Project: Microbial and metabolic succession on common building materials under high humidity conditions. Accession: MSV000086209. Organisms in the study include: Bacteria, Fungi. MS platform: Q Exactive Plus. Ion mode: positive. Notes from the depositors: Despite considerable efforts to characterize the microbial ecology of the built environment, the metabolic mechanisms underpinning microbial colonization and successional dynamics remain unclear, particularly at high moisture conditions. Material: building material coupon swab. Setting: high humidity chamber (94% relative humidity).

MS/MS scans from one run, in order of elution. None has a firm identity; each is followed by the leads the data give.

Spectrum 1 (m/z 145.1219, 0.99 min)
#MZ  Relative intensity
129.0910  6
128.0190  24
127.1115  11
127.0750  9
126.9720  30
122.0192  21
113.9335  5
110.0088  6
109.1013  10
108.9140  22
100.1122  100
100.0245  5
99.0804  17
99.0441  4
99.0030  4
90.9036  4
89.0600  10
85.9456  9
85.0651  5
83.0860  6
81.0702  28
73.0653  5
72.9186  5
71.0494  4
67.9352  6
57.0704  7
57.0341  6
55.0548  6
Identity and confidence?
C8H17O2+; most likely C8H16O2 as [M+H]+. No structure assigned. Some main peaks are unassigned, so the spectrum may be mixed.

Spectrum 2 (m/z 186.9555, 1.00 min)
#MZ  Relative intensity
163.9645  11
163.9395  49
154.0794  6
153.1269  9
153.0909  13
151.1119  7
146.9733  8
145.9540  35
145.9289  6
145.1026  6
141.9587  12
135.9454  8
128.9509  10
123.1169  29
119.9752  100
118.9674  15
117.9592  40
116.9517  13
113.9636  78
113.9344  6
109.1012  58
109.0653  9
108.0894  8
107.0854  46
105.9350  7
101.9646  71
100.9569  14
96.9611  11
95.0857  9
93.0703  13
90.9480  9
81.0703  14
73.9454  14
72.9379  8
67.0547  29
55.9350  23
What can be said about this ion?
Likely inorganic or metal-containing ion. (p = 0.80)

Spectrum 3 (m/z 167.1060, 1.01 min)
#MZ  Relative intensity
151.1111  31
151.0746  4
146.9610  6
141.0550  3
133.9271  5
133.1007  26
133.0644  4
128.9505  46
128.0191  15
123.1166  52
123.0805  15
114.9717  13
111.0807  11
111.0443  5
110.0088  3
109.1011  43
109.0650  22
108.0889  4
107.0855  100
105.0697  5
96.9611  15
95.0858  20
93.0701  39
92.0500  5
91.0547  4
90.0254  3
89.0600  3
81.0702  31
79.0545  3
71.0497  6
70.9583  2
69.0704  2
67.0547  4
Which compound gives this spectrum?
C10H15O2+; most likely C10H14O2 as [M+H]+. No structure assigned. (p = 0.75).
Structure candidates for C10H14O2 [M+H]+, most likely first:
0.07 Nepetalactone, CC1=COC(=O)C2C(C)CCC12
0.04 Wine lactone, CC1=CC2OC(=O)C(C)C2CC1
0.89 none of these
Assigned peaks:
151.0746 = C9H11O2+ loss of CH4
123.1166 = C9H15+ loss of CO2
123.0805 = C8H11O+ loss of C2H4O
111.0807 = C7H11O+ loss of C3H4O
111.0443 = C6H7O2+ loss of C4H8
109.1011 = C8H13+ loss of C2H2O2
109.0650 = C7H9O+ loss of C3H6O
107.0855 = C8H11+ loss of C2H4O2
105.0697 = C8H9+ loss of C2H6O2
95.0858 = C7H11+ loss of C3H4O2
93.0701 = C7H9+ loss of C3H6O2
81.0702 = C6H9+ loss of C4H6O2
71.0497 = C4H7O+ loss of C6H8O
67.0547 = C5H7+ loss of C5H8O2

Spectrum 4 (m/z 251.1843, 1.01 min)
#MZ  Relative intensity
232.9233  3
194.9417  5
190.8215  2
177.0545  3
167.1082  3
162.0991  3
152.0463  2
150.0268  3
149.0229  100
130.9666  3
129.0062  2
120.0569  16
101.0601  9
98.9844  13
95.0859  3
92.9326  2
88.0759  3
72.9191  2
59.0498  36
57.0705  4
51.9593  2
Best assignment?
Tentative composition C12H27O5+. This spectrum alone may not be enough to confirm it. Some main peaks are unassigned, so the spectrum may be mixed.

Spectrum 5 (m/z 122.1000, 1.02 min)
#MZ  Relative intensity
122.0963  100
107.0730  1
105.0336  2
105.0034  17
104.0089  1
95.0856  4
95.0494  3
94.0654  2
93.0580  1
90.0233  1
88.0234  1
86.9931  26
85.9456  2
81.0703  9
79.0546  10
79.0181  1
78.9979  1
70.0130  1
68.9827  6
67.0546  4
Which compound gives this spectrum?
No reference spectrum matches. No confident formula.

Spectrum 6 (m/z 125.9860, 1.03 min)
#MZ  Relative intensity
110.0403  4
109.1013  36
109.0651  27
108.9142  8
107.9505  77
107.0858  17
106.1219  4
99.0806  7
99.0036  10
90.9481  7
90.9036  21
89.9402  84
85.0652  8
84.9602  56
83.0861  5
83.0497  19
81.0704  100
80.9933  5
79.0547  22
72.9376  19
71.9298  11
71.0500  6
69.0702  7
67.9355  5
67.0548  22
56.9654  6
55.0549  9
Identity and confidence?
Likely inorganic or metal-containing ion. A better scan would help confirm this. (p = 0.78)

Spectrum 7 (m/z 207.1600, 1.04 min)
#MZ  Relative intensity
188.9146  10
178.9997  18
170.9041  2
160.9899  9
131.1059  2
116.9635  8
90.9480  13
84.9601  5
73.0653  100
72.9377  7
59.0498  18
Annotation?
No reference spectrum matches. No confident formula. Fragments with one fitting formula: 73.0653 C4H9O+, 59.0498 C3H7O+.

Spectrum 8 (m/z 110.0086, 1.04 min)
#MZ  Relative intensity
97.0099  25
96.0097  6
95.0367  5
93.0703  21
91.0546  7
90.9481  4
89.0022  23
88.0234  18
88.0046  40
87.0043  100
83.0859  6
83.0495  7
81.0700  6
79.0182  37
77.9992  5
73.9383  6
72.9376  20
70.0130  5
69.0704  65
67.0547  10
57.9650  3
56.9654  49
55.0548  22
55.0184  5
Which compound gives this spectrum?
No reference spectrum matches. No confident formula.

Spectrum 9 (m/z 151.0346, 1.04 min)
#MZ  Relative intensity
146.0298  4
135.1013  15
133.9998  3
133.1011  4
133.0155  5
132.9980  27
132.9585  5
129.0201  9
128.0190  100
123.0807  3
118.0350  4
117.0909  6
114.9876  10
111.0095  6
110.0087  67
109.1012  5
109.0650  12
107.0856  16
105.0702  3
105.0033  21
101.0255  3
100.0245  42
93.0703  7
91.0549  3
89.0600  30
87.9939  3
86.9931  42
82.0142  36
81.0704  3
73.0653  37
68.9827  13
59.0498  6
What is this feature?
Probably not a sample metabolite as such: magnesium adduct ion, MgC5H7N2O2+. (p = 0.79)

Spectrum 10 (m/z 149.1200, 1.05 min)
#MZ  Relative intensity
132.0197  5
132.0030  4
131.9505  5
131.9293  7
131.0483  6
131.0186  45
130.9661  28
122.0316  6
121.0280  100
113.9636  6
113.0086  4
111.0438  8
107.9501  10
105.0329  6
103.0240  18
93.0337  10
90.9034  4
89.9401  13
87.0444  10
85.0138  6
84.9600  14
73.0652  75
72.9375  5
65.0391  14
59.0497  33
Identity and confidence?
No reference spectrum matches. No confident formula.

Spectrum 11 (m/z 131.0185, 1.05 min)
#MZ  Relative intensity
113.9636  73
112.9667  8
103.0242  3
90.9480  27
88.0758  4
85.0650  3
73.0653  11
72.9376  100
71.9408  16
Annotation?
Likely inorganic or metal-containing ion. (p = 0.80)

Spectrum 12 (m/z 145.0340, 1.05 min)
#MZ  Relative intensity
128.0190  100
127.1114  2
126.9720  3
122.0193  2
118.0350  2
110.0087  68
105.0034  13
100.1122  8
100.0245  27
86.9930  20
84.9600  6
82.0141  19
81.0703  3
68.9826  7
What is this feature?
Probably not a sample metabolite as such: magnesium adduct ion, MgC4H9O4+. (p = 0.59)

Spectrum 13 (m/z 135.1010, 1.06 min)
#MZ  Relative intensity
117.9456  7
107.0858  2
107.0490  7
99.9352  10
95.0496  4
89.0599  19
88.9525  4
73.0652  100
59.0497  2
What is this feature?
[M+H]+ of C6H14O3, probably 2-(2-Ethoxyethoxy)ethanol, CCOCCOCCO. Class: Organooxygen compounds. A better scan would help confirm this. (p = 0.74).
Structure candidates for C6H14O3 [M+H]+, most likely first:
0.74 2-(2-Ethoxyethoxy)ethanol, CCOCCOCCO
0.26 none of these
Assigned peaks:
89.0599 = C4H9O2+ loss of C2H6O
73.0652 = C4H9O+ loss of C2H6O2

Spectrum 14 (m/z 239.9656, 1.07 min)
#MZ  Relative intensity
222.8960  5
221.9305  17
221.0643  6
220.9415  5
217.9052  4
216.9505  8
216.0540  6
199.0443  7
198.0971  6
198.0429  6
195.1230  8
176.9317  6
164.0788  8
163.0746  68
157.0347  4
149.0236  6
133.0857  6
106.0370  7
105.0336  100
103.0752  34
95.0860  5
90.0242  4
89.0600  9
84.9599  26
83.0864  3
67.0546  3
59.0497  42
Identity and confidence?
Likely inorganic or metal-containing ion. A better scan would help confirm this. (p = 0.78)

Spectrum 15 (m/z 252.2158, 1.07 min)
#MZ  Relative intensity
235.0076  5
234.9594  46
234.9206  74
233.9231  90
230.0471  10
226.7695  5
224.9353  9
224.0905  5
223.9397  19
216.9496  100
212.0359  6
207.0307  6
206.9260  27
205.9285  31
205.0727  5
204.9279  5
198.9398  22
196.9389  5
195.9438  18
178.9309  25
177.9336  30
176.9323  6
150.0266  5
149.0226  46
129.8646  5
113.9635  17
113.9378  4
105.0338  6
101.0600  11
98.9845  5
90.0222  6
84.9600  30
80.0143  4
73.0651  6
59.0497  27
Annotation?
Tentative composition C12H30NO4+. This spectrum alone may not be enough to confirm it. Some main peaks are unassigned, so the spectrum may be mixed.

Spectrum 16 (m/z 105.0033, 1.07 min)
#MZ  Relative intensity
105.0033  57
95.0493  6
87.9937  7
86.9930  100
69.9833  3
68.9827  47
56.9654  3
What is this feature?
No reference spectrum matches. No confident formula. Neutral losses: H2O to 86.9930, 2 H2O to 68.9827.
